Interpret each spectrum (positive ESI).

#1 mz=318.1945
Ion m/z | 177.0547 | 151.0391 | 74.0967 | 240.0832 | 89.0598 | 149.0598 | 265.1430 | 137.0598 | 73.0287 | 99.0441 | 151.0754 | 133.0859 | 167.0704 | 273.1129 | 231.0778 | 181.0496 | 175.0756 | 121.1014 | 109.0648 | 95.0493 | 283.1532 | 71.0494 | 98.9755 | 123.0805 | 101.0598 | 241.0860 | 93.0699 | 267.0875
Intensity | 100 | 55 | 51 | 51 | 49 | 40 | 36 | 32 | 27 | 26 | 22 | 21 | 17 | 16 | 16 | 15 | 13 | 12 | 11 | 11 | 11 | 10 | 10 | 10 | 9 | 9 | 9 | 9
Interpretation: Probably not a sample metabolite as such: calcium adduct ion, CaC12H30N4O3+. Retention 130 s.

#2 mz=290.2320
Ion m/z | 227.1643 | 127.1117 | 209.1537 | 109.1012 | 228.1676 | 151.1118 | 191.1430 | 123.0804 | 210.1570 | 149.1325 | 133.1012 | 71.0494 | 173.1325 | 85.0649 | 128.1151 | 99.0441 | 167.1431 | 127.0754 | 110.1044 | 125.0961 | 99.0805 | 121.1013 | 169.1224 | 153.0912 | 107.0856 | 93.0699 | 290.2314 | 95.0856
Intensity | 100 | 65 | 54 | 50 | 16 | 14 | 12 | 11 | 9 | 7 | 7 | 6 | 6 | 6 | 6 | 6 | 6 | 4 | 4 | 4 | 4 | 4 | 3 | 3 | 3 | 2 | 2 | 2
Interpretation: Likely formula C15H28O4 ([M+NH4]+, ion C15H32NO4+). Retention 131 s.
Peak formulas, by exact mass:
290.2314: C15H32NO4+ (precursor)
227.1643: C13H23O3+ (loss of C2H9NO)
209.1537: C13H21O2+ (loss of C2H11NO2)
191.1430: C13H19O+ (loss of C2H13NO3)
173.1325: C13H17+
151.1118: C10H15O+
149.1325: C11H17+
133.1012: C10H13+
127.1117: C8H15O+
127.0754: C7H11O2+
123.0804: C8H11O+
109.1012: C8H13+
99.0441: C5H7O2+
85.0649: C5H9O+
71.0494: C4H7O+

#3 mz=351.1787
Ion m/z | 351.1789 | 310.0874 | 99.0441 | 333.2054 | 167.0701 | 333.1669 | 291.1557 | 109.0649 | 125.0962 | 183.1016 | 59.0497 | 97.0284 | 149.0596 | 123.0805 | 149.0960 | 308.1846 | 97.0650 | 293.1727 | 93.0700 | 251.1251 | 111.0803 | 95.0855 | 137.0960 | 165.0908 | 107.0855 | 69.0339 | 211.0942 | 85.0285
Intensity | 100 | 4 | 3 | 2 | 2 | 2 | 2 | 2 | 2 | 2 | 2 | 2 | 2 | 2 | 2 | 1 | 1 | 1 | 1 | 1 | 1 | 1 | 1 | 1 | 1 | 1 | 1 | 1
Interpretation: Ion formula probably C17H28NaO6+. Retention 135 s.
Peak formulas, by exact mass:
351.1789: C17H28NaO6+ (precursor)
333.1669: C17H26NaO5+ (loss of H2O)
293.1727: C15H26NaO4+ (loss of C2H2O2)
291.1557: C15H24NaO4+ (loss of C2H4O2)
251.1251: C12H20NaO4+
211.0942: C9H16NaO4+
183.1016: C10H15O3+
167.0701: C9H11O3+
165.0908: C10H13O2+
149.0960: C10H13O+
149.0596: C9H9O2+
137.0960: C9H13O+
125.0962: C8H13O+
123.0805: C8H11O+
111.0803: C7H11O+
109.0649: C7H9O+
107.0855: C8H11+
99.0441: C5H7O2+
97.0650: C6H9O+
97.0284: C5H5O2+
95.0855: C7H11+
93.0700: C7H9+
85.0285: C4H5O2+
69.0339: C4H5O+
59.0497: C3H7O+

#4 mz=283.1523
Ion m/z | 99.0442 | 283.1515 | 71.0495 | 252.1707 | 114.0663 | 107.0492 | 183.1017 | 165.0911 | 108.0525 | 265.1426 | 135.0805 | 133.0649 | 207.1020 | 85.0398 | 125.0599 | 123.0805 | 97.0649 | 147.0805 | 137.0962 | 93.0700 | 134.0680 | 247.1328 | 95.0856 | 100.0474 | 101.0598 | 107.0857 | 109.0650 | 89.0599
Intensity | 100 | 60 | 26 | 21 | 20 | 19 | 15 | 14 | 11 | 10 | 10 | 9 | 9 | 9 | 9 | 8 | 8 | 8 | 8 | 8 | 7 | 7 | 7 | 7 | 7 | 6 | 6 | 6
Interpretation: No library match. Formula candidates: C15H23O5+ (score 0.43, explains 76%). Mass differences fit H2O to 265.1426. Small ions: 107.0857 C8H11+, 95.0856 C7H11+, 93.0700 C7H9+, 89.0599 C4H9O2+, 85.0398 C3H5N2O+. Retention 136 s.

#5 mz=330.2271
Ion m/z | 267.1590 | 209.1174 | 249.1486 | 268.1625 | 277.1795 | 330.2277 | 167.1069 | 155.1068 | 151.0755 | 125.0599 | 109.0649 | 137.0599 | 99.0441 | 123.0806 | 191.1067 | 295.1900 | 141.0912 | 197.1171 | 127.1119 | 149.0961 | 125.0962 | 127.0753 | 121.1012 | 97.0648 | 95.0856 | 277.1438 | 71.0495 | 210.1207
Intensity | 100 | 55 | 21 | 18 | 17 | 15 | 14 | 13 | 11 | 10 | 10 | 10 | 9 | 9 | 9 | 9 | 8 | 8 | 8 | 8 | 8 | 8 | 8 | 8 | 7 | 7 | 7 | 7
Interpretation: Likely formula C17H28O5 ([M+NH4]+, ion C17H32NO5+). Retention 138 s.
Ranked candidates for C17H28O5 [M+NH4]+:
Arteether, CCOC1OC2OC3(C)CCC4C(C)CCC(C1C)C24OO3 0.22
not listed 0.78
Peak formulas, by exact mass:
330.2277: C17H32NO5+ (precursor)
295.1900: C17H27O4+ (loss of H2O + NH3)
277.1795: C17H25O3+ (loss of 2 H2O + NH3)
267.1590: C15H23O4+ (loss of C2H9NO)
249.1486: C15H21O3+ (loss of C2H11NO2)
197.1171: C11H17O3+
167.1069: C10H15O2+
155.1068: C9H15O2+
151.0755: C9H11O2+
149.0961: C10H13O+
141.0912: C8H13O2+
137.0599: C8H9O2+
127.1119: C8H15O+
127.0753: C7H11O2+
125.0962: C8H13O+
125.0599: C7H9O2+
123.0806: C8H11O+
121.1012: C9H13+
109.0649: C7H9O+
99.0441: C5H7O2+
97.0648: C6H9O+
95.0856: C7H11+
71.0495: C4H7O+

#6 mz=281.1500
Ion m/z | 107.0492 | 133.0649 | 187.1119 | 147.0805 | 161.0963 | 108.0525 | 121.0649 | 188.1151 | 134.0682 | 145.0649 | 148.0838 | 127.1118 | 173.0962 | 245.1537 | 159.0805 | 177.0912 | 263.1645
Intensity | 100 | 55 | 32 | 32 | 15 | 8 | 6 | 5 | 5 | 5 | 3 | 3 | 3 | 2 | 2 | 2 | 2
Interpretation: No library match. Formula candidates: C14H21N2O4+ (score 0.53, explains 95%). Top candidate: [M+H]+ of C14H20N2O4. Under C14H21N2O4+: fragment formulas: 187.1119 C13H15O+, 161.0963 C11H13O+, 147.0805 C10H11O+, 145.0649 C10H9O+, 133.0649 C9H9O+, 121.0649 C8H9O+, 107.0492 C7H7O+. Retention 139 s.

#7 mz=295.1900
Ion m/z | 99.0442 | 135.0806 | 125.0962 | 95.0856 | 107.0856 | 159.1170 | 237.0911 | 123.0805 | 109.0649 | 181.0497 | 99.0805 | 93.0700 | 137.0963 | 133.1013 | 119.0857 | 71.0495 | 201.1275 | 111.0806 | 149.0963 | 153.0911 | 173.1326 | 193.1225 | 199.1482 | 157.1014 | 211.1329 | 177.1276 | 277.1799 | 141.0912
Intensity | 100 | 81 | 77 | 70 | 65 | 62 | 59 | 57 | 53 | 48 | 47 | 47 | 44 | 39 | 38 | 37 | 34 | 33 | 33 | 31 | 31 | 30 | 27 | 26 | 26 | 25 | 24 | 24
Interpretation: Likely formula C17H26O4 ([M+H]+, ion C17H27O4+). Retention 141 s.
Peak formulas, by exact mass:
277.1799: C17H25O3+ (loss of H2O)
211.1329: C12H19O3+ (loss of C5H8O)
201.1275: C14H17O+ (loss of C3H10O3)
199.1482: C15H19+ (loss of C2H8O4)
193.1225: C12H17O2+
181.0497: C9H9O4+
177.1276: C12H17O+
173.1326: C13H17+
159.1170: C12H15+
157.1014: C12H13+
153.0911: C9H13O2+
149.0963: C10H13O+
141.0912: C8H13O2+
137.0963: C9H13O+
135.0806: C9H11O+
133.1013: C10H13+
125.0962: C8H13O+
123.0805: C8H11O+
119.0857: C9H11+
111.0806: C7H11O+
109.0649: C7H9O+
107.0856: C8H11+
99.0805: C6H11O+
99.0442: C5H7O2+
95.0856: C7H11+
93.0700: C7H9+
71.0495: C4H7O+

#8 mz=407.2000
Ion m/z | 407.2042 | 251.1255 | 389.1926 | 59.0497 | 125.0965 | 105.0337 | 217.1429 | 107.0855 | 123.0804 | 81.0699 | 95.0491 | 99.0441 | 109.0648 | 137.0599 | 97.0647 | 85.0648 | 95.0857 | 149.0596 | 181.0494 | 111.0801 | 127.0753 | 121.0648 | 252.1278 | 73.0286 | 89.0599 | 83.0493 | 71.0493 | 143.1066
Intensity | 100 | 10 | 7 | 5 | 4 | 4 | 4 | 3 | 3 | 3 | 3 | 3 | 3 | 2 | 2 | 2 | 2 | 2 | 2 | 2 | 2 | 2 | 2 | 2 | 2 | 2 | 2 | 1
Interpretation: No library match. Formula candidates: C17H31N2O9+ (score 0.30, explains 100%). Small ions: 107.0855 C8H11+, 95.0857 C7H11+, 89.0599 C4H9O2+, 81.0699 C6H9+, 73.0286 C3H5O2+, 59.0497 C3H7O+. Possible markers: 89.0599 (polyethylene glycol unit). Retention 146 s.

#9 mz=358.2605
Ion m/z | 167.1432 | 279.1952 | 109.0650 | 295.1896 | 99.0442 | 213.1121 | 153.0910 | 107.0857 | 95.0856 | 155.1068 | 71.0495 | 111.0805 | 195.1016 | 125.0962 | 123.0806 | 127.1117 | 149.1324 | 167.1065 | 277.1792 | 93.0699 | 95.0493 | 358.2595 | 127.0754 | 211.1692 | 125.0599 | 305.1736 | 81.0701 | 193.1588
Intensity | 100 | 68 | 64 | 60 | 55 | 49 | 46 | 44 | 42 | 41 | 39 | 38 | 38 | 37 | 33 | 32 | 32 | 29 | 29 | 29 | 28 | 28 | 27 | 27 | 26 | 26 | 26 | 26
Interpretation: Likely formula C19H32O5 ([M+NH4]+, ion C19H36NO5+). Retention 150 s.
Peak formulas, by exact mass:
358.2595: C19H36NO5+ (precursor)
295.1896: C17H27O4+ (loss of C2H9NO)
279.1952: C17H27O3+ (loss of C2H9NO2)
277.1792: C17H25O3+ (loss of C2H11NO2)
213.1121: C11H17O4+
211.1692: C13H23O2+
195.1016: C11H15O3+
193.1588: C13H21O+
167.1432: C11H19O+
167.1065: C10H15O2+
155.1068: C9H15O2+
153.0910: C9H13O2+
149.1324: C11H17+
127.1117: C8H15O+
127.0754: C7H11O2+
125.0962: C8H13O+
125.0599: C7H9O2+
123.0806: C8H11O+
111.0805: C7H11O+
109.0650: C7H9O+
107.0857: C8H11+
99.0442: C5H7O2+
95.0856: C7H11+
95.0493: C6H7O+
93.0699: C7H9+
81.0701: C6H9+
71.0495: C4H7O+

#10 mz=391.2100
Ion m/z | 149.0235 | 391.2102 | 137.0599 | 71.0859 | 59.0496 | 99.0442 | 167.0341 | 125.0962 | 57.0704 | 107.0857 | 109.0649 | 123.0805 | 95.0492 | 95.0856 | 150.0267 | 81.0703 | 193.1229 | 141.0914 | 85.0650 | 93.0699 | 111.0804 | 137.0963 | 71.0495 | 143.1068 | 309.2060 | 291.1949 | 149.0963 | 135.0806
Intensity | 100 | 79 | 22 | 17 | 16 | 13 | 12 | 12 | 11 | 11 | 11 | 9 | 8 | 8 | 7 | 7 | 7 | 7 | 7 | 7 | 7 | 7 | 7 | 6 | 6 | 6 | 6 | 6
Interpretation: Ion formula probably C20H32NaO6+. Retention 154 s.
Peak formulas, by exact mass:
391.2102: C20H32NaO6+ (precursor)
193.1229: C12H17O2+
167.0341: C8H7O4+
149.0963: C10H13O+
149.0235: C8H5O3+
143.1068: C8H15O2+
141.0914: C8H13O2+
137.0963: C9H13O+
137.0599: C8H9O2+
135.0806: C9H11O+
125.0962: C8H13O+
123.0805: C8H11O+
111.0804: C7H11O+
109.0649: C7H9O+
107.0857: C8H11+
99.0442: C5H7O2+
95.0856: C7H11+
95.0492: C6H7O+
93.0699: C7H9+
85.0650: C5H9O+
81.0703: C6H9+
71.0859: C5H11+
71.0495: C4H7O+
59.0496: C3H7O+
57.0704: C4H9+

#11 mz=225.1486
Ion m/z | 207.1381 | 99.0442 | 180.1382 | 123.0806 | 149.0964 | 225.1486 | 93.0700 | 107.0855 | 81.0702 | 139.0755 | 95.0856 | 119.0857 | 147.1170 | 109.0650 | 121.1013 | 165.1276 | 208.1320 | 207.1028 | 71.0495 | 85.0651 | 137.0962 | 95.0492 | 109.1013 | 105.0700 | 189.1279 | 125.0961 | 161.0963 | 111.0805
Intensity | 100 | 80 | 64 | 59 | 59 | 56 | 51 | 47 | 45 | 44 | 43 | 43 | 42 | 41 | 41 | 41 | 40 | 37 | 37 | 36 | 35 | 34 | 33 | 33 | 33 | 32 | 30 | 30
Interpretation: Likely formula C13H20O3 ([M+H]+, ion C13H21O3+). Retention 156 s.
Peak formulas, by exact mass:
225.1486: C13H21O3+ (precursor)
207.1381: C13H19O2+ (loss of H2O)
189.1279: C13H17O+ (loss of 2 H2O)
165.1276: C11H17O+ (loss of C2H4O2)
161.0963: C11H13O+ (loss of C2H8O2)
149.0964: C10H13O+ (loss of C3H8O2)
147.1170: C11H15+ (loss of C2H6O3)
139.0755: C8H11O2+ (loss of C5H10O)
137.0962: C9H13O+ (loss of C4H8O2)
125.0961: C8H13O+
123.0806: C8H11O+
121.1013: C9H13+
119.0857: C9H11+
111.0805: C7H11O+
109.1013: C8H13+
109.0650: C7H9O+
107.0855: C8H11+
105.0700: C8H9+
99.0442: C5H7O2+
95.0856: C7H11+
95.0492: C6H7O+
93.0700: C7H9+
85.0651: C5H9O+
81.0702: C6H9+
71.0495: C4H7O+

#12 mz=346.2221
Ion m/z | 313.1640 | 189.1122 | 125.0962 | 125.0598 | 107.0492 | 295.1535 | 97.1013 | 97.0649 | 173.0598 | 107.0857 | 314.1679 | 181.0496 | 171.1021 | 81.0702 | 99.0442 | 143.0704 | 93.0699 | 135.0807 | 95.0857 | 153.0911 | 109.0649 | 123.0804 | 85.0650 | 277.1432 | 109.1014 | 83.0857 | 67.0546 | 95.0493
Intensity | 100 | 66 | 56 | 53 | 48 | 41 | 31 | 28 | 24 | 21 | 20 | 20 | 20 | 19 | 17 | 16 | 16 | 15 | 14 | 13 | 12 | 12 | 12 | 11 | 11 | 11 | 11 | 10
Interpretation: Ion formula probably C17H32NO6+. This scan alone may not settle the call. Retention 159 s.
Peak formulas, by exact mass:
189.1122: C9H17O4+
181.0496: C9H9O4+
173.0598: C11H9O2+
171.1021: C9H15O3+
153.0911: C9H13O2+
143.0704: C7H11O3+
135.0807: C9H11O+
125.0962: C8H13O+
125.0598: C7H9O2+
123.0804: C8H11O+
109.1014: C8H13+
109.0649: C7H9O+
107.0857: C8H11+
107.0492: C7H7O+
99.0442: C5H7O2+
97.1013: C7H13+
97.0649: C6H9O+
95.0857: C7H11+
95.0493: C6H7O+
93.0699: C7H9+
85.0650: C5H9O+
83.0857: C6H11+
81.0702: C6H9+
67.0546: C5H7+

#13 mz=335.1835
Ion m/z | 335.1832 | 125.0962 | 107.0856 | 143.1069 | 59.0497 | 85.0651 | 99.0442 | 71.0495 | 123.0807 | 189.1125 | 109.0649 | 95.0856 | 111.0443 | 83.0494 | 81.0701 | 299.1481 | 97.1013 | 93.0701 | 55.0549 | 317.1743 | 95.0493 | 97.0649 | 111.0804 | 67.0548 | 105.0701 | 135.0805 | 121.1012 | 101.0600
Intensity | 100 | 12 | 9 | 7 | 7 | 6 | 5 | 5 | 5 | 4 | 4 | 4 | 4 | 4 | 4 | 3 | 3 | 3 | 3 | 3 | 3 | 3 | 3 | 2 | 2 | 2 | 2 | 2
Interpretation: Likely formula C17H28O5 ([M+Na]+, ion C17H28NaO5+). This scan alone may not settle the call. Retention 159 s.
Peak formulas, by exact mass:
335.1832: C17H28NaO5+ (precursor)
317.1743: C17H26NaO4+ (loss of H2O)
189.1125: C9H17O4+
143.1069: C8H15O2+
135.0805: C9H11O+
125.0962: C8H13O+
123.0807: C8H11O+
121.1012: C9H13+
111.0804: C7H11O+
111.0443: C6H7O2+
109.0649: C7H9O+
107.0856: C8H11+
105.0701: C8H9+
101.0600: C5H9O2+
99.0442: C5H7O2+
97.1013: C7H13+
97.0649: C6H9O+
95.0856: C7H11+
95.0493: C6H7O+
93.0701: C7H9+
85.0651: C5H9O+
83.0494: C5H7O+
81.0701: C6H9+
71.0495: C4H7O+
67.0548: C5H7+
59.0497: C3H7O+
55.0549: C4H7+

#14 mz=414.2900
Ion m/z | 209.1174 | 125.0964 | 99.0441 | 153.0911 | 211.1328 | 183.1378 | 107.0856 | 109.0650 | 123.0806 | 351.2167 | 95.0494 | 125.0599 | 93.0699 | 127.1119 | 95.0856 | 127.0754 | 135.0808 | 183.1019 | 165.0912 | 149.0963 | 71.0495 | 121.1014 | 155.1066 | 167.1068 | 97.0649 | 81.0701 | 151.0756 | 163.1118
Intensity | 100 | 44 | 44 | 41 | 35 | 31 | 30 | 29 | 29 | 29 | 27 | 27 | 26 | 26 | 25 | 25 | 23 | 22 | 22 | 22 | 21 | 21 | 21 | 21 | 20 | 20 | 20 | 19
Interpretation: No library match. No confident formula. Small ions: 121.1014 C9H13+, 107.0856 C8H11+, 95.0856 C7H11+, 93.0699 C7H9+, 81.0701 C6H9+. Retention 161 s.

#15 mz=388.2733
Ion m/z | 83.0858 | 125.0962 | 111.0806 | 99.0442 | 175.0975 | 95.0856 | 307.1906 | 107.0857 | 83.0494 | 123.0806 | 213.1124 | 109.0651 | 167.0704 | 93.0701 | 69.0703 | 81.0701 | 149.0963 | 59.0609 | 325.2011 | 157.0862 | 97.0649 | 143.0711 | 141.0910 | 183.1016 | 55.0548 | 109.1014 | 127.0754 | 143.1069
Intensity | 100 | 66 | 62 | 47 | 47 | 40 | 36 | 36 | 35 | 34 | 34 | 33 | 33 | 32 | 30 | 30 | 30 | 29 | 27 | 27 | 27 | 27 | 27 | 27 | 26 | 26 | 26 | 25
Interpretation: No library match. No confident formula. Small ions: 143.0711 C7H11O3+, 109.1014 C8H13+, 107.0857 C8H11+, 95.0856 C7H11+, 93.0701 C7H9+, 83.0858 C6H11+, 81.0701 C6H9+, 69.0703 C5H9+, 59.0609 C2H7N2+, 55.0548 C4H7+. Retention 164 s.

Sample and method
Sample origin: Homo sapiens
MS platform: Q Exactive
Sample metadata: material: oral cavity swab; extract: ethanol-water (9:1); method: C18 reverse phase, positive ESI, Q Exactive; time: day 4
